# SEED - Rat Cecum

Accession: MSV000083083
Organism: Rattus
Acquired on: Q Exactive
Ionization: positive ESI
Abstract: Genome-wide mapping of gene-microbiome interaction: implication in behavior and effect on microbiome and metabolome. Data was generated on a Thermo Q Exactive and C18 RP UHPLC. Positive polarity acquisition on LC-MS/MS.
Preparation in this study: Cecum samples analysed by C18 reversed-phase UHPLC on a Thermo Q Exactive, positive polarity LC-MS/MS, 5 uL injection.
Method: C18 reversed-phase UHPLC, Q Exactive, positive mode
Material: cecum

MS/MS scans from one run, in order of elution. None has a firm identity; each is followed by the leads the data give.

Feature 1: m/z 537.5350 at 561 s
main peaks, > 20 % at m/z 281.294 [C18H37N2+] 282.279 [C18H36NO+].
other peaks, ≤ 20 % at m/z 165.072 299.305 [C18H39N2O+] 437.454 475.168 508.908.
-> [M+H]+ of C34H68N2O2; probably N-[2-(hexadecanoylamino)ethyl]hexadecanamide, CCCCCCCCCCCCCCCC(=O)NCCNC(=O)CCCCCCCCCCCCCCC or a near isomer. Likely class: Fatty Acyls. Confidence 0.72.
Possible structures for C34H68N2O2 [M+H]+ (probability): N-[2-(hexadecanoylamino)ethyl]hexadecanamide, CCCCCCCCCCCCCCCC(=O)NCCNC(=O)CCCCCCCCCCCCCCC: 0.72 | 2-hexyl-N-[2-(2-hexyldecanoylamino)ethyl]decanamide, CCCCCCCCC(CCCCCC)C(=O)NCCNC(=O)C(CCCCCC)CCCCCCCC: 0.04 | not listed: 0.24

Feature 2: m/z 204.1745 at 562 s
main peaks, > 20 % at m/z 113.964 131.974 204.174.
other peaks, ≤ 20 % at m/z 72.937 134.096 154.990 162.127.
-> Tentative composition C14H22N+. This scan alone may not settle the call. Much of the strong signal is not assigned to this ion.

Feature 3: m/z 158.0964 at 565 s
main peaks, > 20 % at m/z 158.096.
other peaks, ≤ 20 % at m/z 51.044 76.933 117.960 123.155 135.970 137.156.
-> Reads as inorganic or metal-containing ion. This scan alone may not settle the call. Confidence 0.78.
